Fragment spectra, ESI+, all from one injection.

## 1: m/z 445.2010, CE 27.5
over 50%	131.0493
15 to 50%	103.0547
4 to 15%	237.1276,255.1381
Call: Tentative composition C28H29O5+. Estimated probability 0.60.
Fragment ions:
- 103.0547: C8H7+
- 131.0493: C9H7O+
- 237.1276: C17H17O+
- 255.1381: C17H19O2+

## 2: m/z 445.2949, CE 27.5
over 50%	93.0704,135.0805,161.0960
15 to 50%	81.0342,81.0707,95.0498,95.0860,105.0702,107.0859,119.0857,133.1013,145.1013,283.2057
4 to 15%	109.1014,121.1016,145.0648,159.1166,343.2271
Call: Ion C27H41O5+, likely [M+H]+ of C27H40O5; structure open. Estimated probability 0.85.
Fragment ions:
- 81.0342: C5H5O+
- 81.0707: C6H9+
- 93.0704: C7H9+
- 95.0498: C6H7O+
- 95.0860: C7H11+
- 105.0702: C8H9+
- 107.0859: C8H11+
- 109.1014: C8H13+
- 119.0857: C9H11+
- 121.1016: C9H13+
- 133.1013: C10H13+
- 135.0805: C9H11O+
- 145.0648: C10H9O+
- 145.1013: C11H13+
- 159.1166: C12H15+
- 161.0960: C11H13O+
- 283.2057: C20H27O+
- 343.2271: C22H31O3+

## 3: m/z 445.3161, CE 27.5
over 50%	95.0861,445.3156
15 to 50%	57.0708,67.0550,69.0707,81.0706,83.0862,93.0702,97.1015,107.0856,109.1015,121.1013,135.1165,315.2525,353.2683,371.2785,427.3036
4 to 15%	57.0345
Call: Tentative composition C24H45O7+. Estimated probability 0.61.
Fragment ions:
- 57.0345: C3H5O+
- 57.0708: C4H9+
- 67.0550: C5H7+
- 69.0707: C5H9+
- 81.0706: C6H9+
- 83.0862: C6H11+
- 93.0702: C7H9+
- 95.0861: C7H11+
- 97.1015: C7H13+
- 107.0856: C8H11+
- 109.1015: C8H13+
- 121.1013: C9H13+
- 135.1165: C10H15+
- 315.2525: C18H35O4+
- 353.2683: C21H37O4+ (loss of C3H8O3)
- 371.2785: C21H39O5+ (loss of C3H6O2)
- 445.3156: precursor

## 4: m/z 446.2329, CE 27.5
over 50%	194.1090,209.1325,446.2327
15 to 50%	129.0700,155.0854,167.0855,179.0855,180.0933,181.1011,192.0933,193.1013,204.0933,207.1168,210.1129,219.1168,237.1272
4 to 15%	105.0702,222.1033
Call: Candidate ion formulas, none certain: C28H32NO4+ (93% of fragment height). Under C28H32NO4+: assigned ions: 237.1272 C17H17O+, 219.1168 C17H15+, 210.1129 C11H16NO3+, 209.1325 C16H17+, 207.1168 C16H15+, 193.1013 C15H13+, 181.1011 C14H13+, 179.0855 C14H11+, 167.0855 C13H11+, 155.0854 C12H11+, 129.0700 C10H9+, 105.0702 C8H9+. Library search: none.

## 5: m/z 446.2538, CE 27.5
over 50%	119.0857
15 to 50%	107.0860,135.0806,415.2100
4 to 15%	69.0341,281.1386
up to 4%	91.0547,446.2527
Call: Ion C25H36NO6+, likely [M+NH4]+ of C25H32O6; structure open. Estimated probability 0.90.
Fragment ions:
- 69.0341: C4H5O+
- 107.0860: C8H11+
- 119.0857: C9H11+
- 135.0806: C9H11O+
- 281.1386: C15H21O5+
- 446.2527: precursor
Candidates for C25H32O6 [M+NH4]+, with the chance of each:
- Cc1ccc(C2OC(C(O)CO)C3OC(c4ccc(C)c(C)c4)OC(C)C3O2)cc1C 13%
- Cc1ccc(C2OC3COC(c4ccc(C(C)C)cc4)OC3C(C(O)CO)O2)cc1C 9%
- Cc1ccc(C2OCC3OC(c4ccc(C(C)C)cc4)OC(C(O)CO)C3O2)cc1C 5%
- other 73%

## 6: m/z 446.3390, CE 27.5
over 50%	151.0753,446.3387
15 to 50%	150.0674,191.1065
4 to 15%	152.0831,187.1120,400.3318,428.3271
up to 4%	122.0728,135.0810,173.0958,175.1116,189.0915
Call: Candidate ion formulas, none certain: C26H44N3O3+ (95% of fragment height). Top candidate: [M+H]+ of C26H43N3O3. Under C26H44N3O3+: peaks explained: 428.3271 C26H42N3O2+, 400.3318 C25H42N3O+, 191.1065 C12H15O2+, 187.1120 C13H15O+, 151.0753 C9H11O2+. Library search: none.

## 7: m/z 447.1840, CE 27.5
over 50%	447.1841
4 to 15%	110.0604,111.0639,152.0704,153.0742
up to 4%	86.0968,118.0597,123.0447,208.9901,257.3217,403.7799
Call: Fragments with one fitting formula: 152.0704 C8H10NO2+, 110.0604 C6H8NO+, 86.0968 C5H12N+. No formula scored well. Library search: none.

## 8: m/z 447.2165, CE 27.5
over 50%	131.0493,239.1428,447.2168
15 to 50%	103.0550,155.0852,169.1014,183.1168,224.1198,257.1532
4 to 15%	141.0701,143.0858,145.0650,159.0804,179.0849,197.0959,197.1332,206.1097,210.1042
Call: Tentative composition C28H31O5+. Estimated probability 0.84.
Fragment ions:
- 103.0550: C8H7+
- 131.0493: C9H7O+
- 141.0701: C11H9+
- 143.0858: C11H11+
- 145.0650: C10H9O+
- 155.0852: C12H11+
- 159.0804: C11H11O+
- 169.1014: C13H13+
- 179.0849: C14H11+
- 183.1168: C14H15+
- 197.0959: C14H13O+
- 197.1332: C15H17+
- 206.1097: C16H14+•
- 210.1042: C15H14O+•
- 224.1198: C16H16O+•
- 239.1428: C17H19O+
- 257.1532: C17H21O2+
- 447.2168: precursor

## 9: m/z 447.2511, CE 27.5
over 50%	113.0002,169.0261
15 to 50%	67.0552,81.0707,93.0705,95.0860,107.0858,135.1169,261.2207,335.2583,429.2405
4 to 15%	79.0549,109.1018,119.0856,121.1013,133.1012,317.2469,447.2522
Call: Tentative composition C22H40O7P+. Estimated probability 0.58.
Fragment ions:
- 67.0552: C5H7+
- 79.0549: C6H7+
- 81.0707: C6H9+
- 93.0705: C7H9+
- 95.0860: C7H11+
- 107.0858: C8H11+
- 109.1018: C8H13+
- 113.0002: CH6O4P+
- 119.0856: C9H11+
- 121.1013: C9H13+
- 133.1012: C10H13+
- 135.1169: C10H15+
- 169.0261: C4H10O5P+
- 261.2207: C18H29O+
- 317.2469: C21H33O2+
- 335.2583: C21H35O3+
- 429.2405: C22H38O6P+ (loss of H2O)
- 447.2522: precursor
Candidates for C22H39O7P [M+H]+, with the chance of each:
- CCC=CCC=CCC=CCCCCCCCC(=O)OCC(O)COP(=O)(O)OC (in silico) 15%
- other 85%

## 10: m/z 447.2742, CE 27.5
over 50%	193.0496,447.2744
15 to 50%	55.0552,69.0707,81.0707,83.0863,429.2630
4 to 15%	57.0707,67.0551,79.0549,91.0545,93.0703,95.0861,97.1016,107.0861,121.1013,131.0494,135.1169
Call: Tentative composition C26H39O6+. Estimated probability 0.82.
Fragment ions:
- 55.0552: C4H7+
- 57.0707: C4H9+
- 67.0551: C5H7+
- 69.0707: C5H9+
- 79.0549: C6H7+
- 81.0707: C6H9+
- 83.0863: C6H11+
- 91.0545: C7H7+
- 93.0703: C7H9+
- 95.0861: C7H11+
- 97.1016: C7H13+
- 107.0861: C8H11+
- 121.1013: C9H13+
- 131.0494: C9H7O+
- 135.1169: C10H15+
- 193.0496: C10H9O4+
- 429.2630: C26H37O5+ (loss of H2O)
- 447.2744: precursor

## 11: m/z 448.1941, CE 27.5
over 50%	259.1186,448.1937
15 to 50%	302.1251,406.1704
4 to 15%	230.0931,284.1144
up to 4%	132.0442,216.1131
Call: Tentatively NC1=NC2NCC(CNc3ccc(C(=O)NC(CCC(=O)O)C(=O)O)cc3)NC2C(=O)N1 (C19H25N7O6, [M+H]+). Estimated probability 0.59.
Fragment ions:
- 230.0931: C12H12N3O2+
- 284.1144: C14H14N5O2+
- 302.1251: C14H16N5O3+
- 448.1937: precursor
Candidates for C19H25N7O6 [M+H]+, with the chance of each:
- NC1=NC2NCC(CNc3ccc(C(=O)NC(CCC(=O)O)C(=O)O)cc3)NC2C(=O)N1 59%
- other 41%

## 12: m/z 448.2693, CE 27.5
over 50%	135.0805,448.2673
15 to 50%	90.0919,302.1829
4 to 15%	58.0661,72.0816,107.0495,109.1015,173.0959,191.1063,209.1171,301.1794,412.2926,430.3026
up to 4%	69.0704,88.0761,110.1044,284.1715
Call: Tentative composition C25H38NO6+. Class: Benzene and substituted derivatives. Estimated probability 0.85.
Fragment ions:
- 58.0661: C3H8N+
- 69.0704: C5H9+
- 72.0816: C4H10N+
- 88.0761: C4H10NO+
- 90.0919: C4H12NO+
- 107.0495: C7H7O+
- 109.1015: C8H13+
- 135.0805: C9H11O+
- 173.0959: C12H13O+
- 191.1063: C12H15O2+
- 209.1171: C12H17O3+
- 301.1794: C19H25O3+
- 448.2673: precursor
Candidates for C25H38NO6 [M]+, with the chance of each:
- CC(C)(c1ccc(OCC(O)CO)cc1)c1ccc(OCC(O)C[N+](C)(C)CCO)cc1 (in silico) 17%
- other 83%

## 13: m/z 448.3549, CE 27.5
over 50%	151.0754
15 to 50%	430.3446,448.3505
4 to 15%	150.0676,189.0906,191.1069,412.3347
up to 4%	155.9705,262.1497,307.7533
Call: Neutral losses: H2O to 430.3446. Candidate ion formulas, none certain: C24H51NO4P+ (84% of fragment height). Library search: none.

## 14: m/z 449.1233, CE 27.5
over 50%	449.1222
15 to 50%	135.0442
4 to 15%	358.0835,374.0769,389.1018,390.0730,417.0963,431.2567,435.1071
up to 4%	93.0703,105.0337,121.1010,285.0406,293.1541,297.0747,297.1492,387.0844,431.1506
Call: Neutral losses: CH4O to 417.0963, C2H4O2 to 389.1018. No formula scored well. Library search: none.

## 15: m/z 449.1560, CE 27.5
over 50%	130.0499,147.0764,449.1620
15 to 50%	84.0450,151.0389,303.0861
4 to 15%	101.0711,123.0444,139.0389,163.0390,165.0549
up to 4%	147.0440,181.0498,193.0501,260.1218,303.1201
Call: Fragments with one fitting formula: 147.0764 C5H11N2O3+, 139.0389 C7H7O3+, 130.0499 C5H8NO3+, 123.0444 C7H7O2+, 101.0711 C4H9N2O+. Candidate ion formulas, none certain: C21H25N2O9+ (81% of fragment height). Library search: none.

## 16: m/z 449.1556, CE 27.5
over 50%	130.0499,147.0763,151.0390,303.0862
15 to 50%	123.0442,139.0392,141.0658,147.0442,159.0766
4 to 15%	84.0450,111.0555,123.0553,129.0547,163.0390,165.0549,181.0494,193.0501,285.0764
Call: Ion C21H25N2O9+, likely [M+H]+ of C21H24N2O9; structure open. Estimated probability 0.84.
Fragment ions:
- 84.0450: C4H6NO+
- 111.0555: C5H7N2O+
- 123.0442: C7H7O2+
- 123.0553: C6H7N2O+
- 129.0547: C6H9O3+
- 130.0499: C5H8NO3+
- 139.0392: C7H7O3+
- 141.0658: C6H9N2O2+
- 147.0442: C9H7O2+
- 147.0763: C5H11N2O3+
- 151.0390: C8H7O3+
- 159.0766: C6H11N2O3+
- 163.0390: C9H7O3+
- 165.0549: C9H9O3+
- 181.0494: C9H9O4+
- 193.0501: C10H9O4+
- 285.0764: C16H13O5+
- 303.0862: C16H15O6+
Candidates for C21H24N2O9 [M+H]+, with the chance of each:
- NC(=O)CCC(NCc1c(O)cc(O)c2c1OC(c1ccc(O)c(O)c1)C(O)C2)C(=O)O (in silico) 15%
- other 85%

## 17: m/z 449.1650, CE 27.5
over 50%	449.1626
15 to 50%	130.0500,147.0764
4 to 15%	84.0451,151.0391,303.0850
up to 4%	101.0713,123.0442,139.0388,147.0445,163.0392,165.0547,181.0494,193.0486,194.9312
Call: Fragments with one fitting formula: 147.0764 C5H11N2O3+, 139.0388 C7H7O3+, 130.0500 C5H8NO3+, 123.0442 C7H7O2+. No formula scored well. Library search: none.

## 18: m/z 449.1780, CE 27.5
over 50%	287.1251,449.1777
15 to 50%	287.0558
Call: Ion C21H30NaO9+, likely [M+Na]+ of C21H30O9; structure open. Estimated probability 0.72.
Fragment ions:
- 287.1251: C15H20NaO4+
- 449.1777: precursor
Candidates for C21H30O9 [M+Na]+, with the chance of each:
- C=C1CC(O)C2C(C)C(=O)OC2C2C(C)=C(OC3OC(CO)C(O)C(O)C3O)CC12 12%
- other 88%

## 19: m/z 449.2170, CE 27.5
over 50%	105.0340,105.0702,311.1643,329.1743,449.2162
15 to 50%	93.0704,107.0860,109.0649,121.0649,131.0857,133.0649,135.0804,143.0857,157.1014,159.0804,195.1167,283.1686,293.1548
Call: Ion C24H33O8+, likely [M+H]+ of C24H32O8; structure open. Estimated probability 0.84.
Fragment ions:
- 93.0704: C7H9+
- 105.0340: C7H5O+
- 105.0702: C8H9+
- 107.0860: C8H11+
- 109.0649: C7H9O+
- 121.0649: C8H9O+
- 131.0857: C10H11+
- 133.0649: C9H9O+
- 135.0804: C9H11O+
- 143.0857: C11H11+
- 157.1014: C12H13+
- 159.0804: C11H11O+
- 195.1167: C15H15+
- 283.1686: C19H23O2+
- 311.1643: C20H23O3+
- 329.1743: C20H25O4+
- 449.2162: precursor

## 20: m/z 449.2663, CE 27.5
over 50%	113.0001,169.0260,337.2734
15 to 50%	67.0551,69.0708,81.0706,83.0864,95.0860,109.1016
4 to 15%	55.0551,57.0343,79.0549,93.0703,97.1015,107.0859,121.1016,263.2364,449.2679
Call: Ion C22H42O7P+, likely [M+H]+ of C22H41O7P; structure open. Estimated probability 0.84.
Fragment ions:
- 55.0551: C4H7+
- 57.0343: C3H5O+
- 67.0551: C5H7+
- 69.0708: C5H9+
- 79.0549: C6H7+
- 81.0706: C6H9+
- 83.0864: C6H11+
- 93.0703: C7H9+
- 95.0860: C7H11+
- 97.1015: C7H13+
- 107.0859: C8H11+
- 109.1016: C8H13+
- 113.0001: CH6O4P+
- 121.1016: C9H13+
- 169.0260: C4H10O5P+
- 263.2364: C18H31O+
- 337.2734: C21H37O3+
- 449.2679: precursor
Candidates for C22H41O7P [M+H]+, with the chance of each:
- CCCCCC=CCC=CCCCCCCCC(=O)OCC(O)COP(=O)(O)OC 46%
- CCCCCC=CCC=CCCCCCCCC(=O)OC(CO)COP(=O)(O)OC (in silico) 6%
- other 48%

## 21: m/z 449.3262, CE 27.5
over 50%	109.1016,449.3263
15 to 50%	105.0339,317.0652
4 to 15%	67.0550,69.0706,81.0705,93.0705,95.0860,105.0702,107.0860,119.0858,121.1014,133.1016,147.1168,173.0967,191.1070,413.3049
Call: Tentative composition C27H45O5+. Estimated probability 0.89.
Fragment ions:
- 67.0550: C5H7+
- 69.0706: C5H9+
- 81.0705: C6H9+
- 93.0705: C7H9+
- 95.0860: C7H11+
- 105.0339: C7H5O+
- 105.0702: C8H9+
- 107.0860: C8H11+
- 109.1016: C8H13+
- 119.0858: C9H11+
- 121.1014: C9H13+
- 133.1016: C10H13+
- 147.1168: C11H15+
- 173.0967: C12H13O+
- 191.1070: C12H15O2+
- 413.3049: C27H41O3+ (loss of 2 H2O)
- 449.3263: precursor

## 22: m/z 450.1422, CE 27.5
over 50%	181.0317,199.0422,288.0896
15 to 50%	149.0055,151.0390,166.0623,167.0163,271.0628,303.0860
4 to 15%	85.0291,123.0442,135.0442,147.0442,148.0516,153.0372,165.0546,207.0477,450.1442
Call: Neutral losses: C6H10O5 to 288.0896. Fragments with one fitting formula: 123.0442 C7H7O2+. No formula scored well. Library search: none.

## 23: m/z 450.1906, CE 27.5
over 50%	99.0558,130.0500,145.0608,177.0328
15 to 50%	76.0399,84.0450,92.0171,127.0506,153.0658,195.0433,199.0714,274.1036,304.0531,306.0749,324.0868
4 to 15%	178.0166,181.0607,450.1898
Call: Ion C18H32N3O8S+, likely [M+H]+ of C18H31N3O8S; structure open. Estimated probability 0.78.
Fragment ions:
- 76.0399: C2H6NO2+
- 84.0450: C4H6NO+
- 92.0171: C2H6NOS+
- 99.0558: C4H7N2O+
- 127.0506: C5H7N2O2+
- 130.0500: C5H8NO3+
- 145.0608: C5H9N2O3+
- 153.0658: C7H9N2O2+
- 178.0166: C5H8NO4S+
- 181.0607: C8H9N2O3+
- 199.0714: C8H11N2O4+
- 274.1036: C10H16N3O6+
- 306.0749: C10H16N3O6S+
- 324.0868: C10H18N3O7S+
- 450.1898: precursor

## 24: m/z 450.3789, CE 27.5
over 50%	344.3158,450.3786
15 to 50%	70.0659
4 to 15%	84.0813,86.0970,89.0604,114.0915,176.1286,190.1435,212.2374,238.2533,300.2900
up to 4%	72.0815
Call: [M+H]+ of C24H51NO6; a weak lead is CCCCCCCCCCCCN(CCOCCOCCO)CCOCCOCCO or something close to it. Class: Organonitrogen compounds. Estimated probability 0.64.
Fragment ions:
- 70.0659: C4H8N+
- 84.0813: C5H10N+
- 86.0970: C5H12N+
- 114.0915: C6H12NO+
- 176.1286: C8H18NO3+
- 190.1435: C9H20NO3+
- 212.2374: C14H30N+
- 238.2533: C16H32N+
- 300.2900: C18H38NO2+
- 344.3158: C20H42NO3+
- 450.3786: precursor
Candidates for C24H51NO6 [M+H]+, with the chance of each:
- CCCCCCCCCCCCN(CCOCCOCCO)CCOCCOCCO 64%
- other 36%

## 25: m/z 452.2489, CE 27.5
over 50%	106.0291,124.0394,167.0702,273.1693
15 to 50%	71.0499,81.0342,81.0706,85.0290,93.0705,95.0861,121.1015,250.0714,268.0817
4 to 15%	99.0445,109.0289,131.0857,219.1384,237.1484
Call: Tentative composition C20H38NO10+. Estimated probability 0.60.
Fragment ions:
- 71.0499: C4H7O+
- 81.0342: C5H5O+
- 81.0706: C6H9+
- 85.0290: C4H5O2+
- 93.0705: C7H9+
- 95.0861: C7H11+
- 99.0445: C5H7O2+
- 109.0289: C6H5O2+
- 121.1015: C9H13+
- 131.0857: C10H11+
- 167.0702: C9H11O3+
- 219.1384: C14H19O2+
- 237.1484: C14H21O3+
- 273.1693: C14H25O5+

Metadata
Source given for the study: Taxus wallichiana var. chinensis
Instrument: Q Exactive
Study: Reference metabolome of Taxus wallichiana var. chinensis, several tissues, redundant spectra removed
